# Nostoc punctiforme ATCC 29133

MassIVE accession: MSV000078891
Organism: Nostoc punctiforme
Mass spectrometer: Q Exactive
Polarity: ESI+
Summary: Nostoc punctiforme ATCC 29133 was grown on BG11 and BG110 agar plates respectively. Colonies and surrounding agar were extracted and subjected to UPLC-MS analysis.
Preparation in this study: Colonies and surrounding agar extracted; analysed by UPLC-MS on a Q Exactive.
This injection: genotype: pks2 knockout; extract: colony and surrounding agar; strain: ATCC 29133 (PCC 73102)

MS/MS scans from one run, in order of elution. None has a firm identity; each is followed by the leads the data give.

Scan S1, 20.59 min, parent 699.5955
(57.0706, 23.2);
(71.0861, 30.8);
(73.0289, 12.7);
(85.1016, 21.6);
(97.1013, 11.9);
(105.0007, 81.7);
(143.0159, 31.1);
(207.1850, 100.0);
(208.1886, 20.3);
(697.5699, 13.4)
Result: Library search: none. Formula: undetermined. By mass alone: 97.1013 C7H13+, 85.1016 C6H13+, 73.0289 C3H5O2+, 71.0861 C5H11+, 57.0706 C4H9+.

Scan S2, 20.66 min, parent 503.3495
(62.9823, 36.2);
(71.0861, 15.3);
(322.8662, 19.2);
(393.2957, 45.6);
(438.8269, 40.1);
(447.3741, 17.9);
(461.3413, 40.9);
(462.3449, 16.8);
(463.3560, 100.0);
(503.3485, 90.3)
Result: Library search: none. Formula: undetermined. By mass alone: 71.0861 C5H11+.

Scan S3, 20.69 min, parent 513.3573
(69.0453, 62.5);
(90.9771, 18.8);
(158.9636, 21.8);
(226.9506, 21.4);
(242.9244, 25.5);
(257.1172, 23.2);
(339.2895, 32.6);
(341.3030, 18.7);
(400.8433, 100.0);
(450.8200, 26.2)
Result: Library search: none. Formula: undetermined. By mass alone: 69.0453 C3H5N2+.

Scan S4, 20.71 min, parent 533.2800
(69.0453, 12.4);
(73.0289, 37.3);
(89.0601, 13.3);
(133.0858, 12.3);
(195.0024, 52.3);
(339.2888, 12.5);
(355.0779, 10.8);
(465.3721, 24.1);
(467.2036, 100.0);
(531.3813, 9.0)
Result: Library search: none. Formula: undetermined. By mass alone: 89.0601 C4H9O2+, 73.0289 C3H5O2+, 69.0453 C3H5N2+.

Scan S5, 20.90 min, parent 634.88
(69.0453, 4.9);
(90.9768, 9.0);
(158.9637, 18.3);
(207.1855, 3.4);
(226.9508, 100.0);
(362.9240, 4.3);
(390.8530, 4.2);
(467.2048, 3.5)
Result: Likely inorganic or metal-containing ion. Confidence 0.80.

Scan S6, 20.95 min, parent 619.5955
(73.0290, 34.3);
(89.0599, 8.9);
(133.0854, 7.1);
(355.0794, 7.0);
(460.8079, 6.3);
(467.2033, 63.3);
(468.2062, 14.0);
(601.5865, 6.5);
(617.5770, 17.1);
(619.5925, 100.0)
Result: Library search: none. Formula: undetermined. By mass alone: 89.0599 C4H9O2+, 73.0290 C3H5O2+.

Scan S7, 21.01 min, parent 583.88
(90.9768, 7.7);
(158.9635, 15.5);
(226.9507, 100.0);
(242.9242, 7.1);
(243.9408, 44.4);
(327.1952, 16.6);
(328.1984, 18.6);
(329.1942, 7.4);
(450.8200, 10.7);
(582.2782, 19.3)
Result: Likely inorganic or metal-containing ion. Confidence 0.80.

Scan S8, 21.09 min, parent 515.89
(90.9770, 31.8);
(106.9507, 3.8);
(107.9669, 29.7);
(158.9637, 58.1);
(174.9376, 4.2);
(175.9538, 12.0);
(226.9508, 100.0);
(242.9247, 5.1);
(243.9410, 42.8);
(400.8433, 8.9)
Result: Likely inorganic or metal-containing ion. Confidence 0.80.

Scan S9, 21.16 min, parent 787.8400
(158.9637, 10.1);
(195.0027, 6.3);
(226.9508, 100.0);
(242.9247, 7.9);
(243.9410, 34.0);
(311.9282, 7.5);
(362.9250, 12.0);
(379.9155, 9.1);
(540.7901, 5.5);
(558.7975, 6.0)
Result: Likely salt cluster ion: C10H10NO23Na12+. Confidence 0.82.

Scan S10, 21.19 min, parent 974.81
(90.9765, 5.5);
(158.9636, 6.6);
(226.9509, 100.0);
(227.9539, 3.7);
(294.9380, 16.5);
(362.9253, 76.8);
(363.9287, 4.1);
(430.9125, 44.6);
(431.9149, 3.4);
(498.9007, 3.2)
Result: Likely salt cluster ion: C14H10O24F6Na13+. Confidence 0.88.

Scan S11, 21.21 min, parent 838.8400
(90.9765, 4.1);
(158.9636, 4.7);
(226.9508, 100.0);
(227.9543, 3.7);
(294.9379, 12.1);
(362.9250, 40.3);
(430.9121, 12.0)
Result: Likely salt cluster ion: C12H8O20F6Na11+. Confidence 0.89.

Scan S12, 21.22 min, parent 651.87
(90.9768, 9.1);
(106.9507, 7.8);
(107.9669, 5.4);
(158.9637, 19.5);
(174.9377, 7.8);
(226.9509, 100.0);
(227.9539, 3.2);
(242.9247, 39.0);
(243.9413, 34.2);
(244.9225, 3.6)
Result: Likely inorganic or metal-containing ion. Confidence 0.80.

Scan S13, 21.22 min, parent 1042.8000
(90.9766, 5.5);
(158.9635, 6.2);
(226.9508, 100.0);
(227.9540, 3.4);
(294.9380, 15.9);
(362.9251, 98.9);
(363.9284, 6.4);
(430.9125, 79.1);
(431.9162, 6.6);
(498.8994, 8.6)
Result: Likely salt cluster ion: C15H13O28F3Na15+. Confidence 0.95.

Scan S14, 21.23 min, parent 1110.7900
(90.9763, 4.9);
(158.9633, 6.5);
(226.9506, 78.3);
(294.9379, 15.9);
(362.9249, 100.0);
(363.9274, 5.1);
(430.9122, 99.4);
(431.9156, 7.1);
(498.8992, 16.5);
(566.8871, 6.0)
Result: Likely salt cluster ion: C16H12O28F6Na15+. Confidence 0.89.

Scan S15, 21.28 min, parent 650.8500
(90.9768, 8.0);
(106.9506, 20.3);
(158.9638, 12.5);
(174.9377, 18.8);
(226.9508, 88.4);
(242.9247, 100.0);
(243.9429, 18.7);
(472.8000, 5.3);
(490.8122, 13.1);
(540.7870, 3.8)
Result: Likely inorganic or metal-containing ion. Confidence 0.80.

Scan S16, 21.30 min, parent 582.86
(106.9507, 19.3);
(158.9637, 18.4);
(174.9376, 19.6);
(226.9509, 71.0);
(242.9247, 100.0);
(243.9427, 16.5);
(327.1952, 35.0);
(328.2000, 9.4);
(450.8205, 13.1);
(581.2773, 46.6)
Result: Likely inorganic or metal-containing ion. Confidence 0.80.

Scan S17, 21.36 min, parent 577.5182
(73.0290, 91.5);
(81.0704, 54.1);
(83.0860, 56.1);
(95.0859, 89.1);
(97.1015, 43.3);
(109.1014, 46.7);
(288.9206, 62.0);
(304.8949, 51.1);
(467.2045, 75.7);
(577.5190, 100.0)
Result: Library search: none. Formula: undetermined. By mass alone: 109.1014 C8H13+, 97.1015 C7H13+, 95.0859 C7H11+, 83.0860 C6H11+, 81.0704 C6H9+, 73.0290 C3H5O2+.

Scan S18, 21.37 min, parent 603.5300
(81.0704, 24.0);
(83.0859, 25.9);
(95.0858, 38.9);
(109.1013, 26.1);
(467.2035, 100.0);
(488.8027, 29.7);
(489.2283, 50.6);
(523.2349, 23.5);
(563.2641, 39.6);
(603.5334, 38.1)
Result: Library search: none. Formula: undetermined. By mass alone: 109.1013 C8H13+, 95.0858 C7H11+, 83.0859 C6H11+, 81.0704 C6H9+.

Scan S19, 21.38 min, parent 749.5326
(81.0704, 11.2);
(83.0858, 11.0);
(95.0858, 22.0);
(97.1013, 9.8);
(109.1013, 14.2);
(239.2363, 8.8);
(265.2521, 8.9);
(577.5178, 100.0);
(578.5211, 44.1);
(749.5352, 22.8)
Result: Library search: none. Formula: undetermined. By mass alone: 109.1013 C8H13+, 97.1013 C7H13+, 95.0858 C7H11+, 83.0858 C6H11+, 81.0704 C6H9+.

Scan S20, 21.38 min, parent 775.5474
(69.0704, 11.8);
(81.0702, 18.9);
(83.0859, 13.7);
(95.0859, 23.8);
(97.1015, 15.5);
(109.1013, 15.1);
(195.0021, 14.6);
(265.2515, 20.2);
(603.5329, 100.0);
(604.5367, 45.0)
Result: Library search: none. Formula: undetermined. By mass alone: 109.1013 C8H13+, 97.1015 C7H13+, 95.0859 C7H11+, 83.0859 C6H11+, 81.0702 C6H9+, 69.0704 C5H9+.

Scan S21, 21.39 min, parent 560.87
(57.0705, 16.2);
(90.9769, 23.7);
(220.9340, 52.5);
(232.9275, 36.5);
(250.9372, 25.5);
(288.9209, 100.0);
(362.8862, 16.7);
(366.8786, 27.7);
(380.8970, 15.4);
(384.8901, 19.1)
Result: Likely inorganic or metal-containing ion. Confidence 0.65.

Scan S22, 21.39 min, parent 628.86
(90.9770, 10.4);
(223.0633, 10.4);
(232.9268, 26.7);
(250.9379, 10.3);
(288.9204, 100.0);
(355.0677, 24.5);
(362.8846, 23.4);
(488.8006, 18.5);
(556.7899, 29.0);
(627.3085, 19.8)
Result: Likely inorganic or metal-containing ion. Confidence 0.65.

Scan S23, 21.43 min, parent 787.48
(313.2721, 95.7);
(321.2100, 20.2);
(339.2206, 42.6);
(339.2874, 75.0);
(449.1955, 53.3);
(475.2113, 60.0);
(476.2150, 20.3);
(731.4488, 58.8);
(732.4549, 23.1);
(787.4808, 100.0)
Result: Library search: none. Formula: undetermined.

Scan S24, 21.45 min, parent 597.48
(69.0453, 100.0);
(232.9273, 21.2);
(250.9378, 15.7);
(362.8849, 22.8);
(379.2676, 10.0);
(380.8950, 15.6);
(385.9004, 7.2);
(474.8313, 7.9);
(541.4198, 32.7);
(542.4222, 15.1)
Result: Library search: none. Formula: undetermined. By mass alone: 69.0453 C3H5N2+.

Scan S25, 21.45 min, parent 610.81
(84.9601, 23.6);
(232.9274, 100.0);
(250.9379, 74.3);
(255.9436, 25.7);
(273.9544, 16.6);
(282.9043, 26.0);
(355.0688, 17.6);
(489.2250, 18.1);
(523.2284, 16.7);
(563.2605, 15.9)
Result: Likely inorganic or metal-containing ion. Confidence 0.80.

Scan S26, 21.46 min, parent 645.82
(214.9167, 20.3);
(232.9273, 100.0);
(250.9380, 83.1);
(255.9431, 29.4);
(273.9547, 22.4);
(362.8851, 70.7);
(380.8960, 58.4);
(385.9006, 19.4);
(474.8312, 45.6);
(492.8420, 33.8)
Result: Likely inorganic or metal-containing ion. Confidence 0.80.

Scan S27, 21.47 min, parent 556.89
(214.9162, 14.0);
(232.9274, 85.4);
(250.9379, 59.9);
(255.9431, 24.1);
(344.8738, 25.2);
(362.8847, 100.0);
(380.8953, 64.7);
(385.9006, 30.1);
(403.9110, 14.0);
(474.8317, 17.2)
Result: Likely inorganic or metal-containing ion. Confidence 0.80.

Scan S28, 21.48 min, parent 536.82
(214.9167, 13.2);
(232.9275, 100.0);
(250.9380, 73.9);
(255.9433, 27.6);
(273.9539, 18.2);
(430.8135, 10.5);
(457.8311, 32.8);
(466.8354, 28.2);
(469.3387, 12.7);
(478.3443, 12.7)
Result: Likely inorganic or metal-containing ion. Confidence 0.80.

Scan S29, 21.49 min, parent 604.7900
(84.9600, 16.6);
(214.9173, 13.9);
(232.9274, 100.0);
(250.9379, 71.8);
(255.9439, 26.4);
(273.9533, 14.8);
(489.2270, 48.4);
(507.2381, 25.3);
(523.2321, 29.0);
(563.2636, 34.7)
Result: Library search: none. Formula: undetermined.

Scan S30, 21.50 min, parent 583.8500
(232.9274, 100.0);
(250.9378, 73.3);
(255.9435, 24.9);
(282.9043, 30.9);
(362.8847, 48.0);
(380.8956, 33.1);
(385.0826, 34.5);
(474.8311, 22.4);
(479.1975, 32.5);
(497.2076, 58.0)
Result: Likely inorganic or metal-containing ion. Confidence 0.80.

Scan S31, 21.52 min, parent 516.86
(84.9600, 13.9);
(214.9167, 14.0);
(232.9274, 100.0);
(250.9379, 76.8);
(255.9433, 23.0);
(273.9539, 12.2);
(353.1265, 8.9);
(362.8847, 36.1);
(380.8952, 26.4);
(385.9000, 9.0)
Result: Likely inorganic or metal-containing ion. Confidence 0.80.

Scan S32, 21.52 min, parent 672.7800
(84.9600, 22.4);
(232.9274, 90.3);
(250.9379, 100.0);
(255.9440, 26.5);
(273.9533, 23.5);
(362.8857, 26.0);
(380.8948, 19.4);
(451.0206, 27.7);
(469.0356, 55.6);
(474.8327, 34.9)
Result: Likely inorganic or metal-containing ion. Confidence 0.65.

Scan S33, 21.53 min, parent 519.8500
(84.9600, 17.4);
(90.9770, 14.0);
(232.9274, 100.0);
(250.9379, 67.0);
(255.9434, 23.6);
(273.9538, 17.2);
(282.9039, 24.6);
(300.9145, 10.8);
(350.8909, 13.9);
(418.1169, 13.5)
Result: Likely inorganic or metal-containing ion. Confidence 0.80.

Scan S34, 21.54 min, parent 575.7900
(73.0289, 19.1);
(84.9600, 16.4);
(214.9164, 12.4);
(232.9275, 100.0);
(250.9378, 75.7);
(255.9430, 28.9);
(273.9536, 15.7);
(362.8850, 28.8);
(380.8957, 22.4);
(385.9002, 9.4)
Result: Likely inorganic or metal-containing ion. Confidence 0.80.
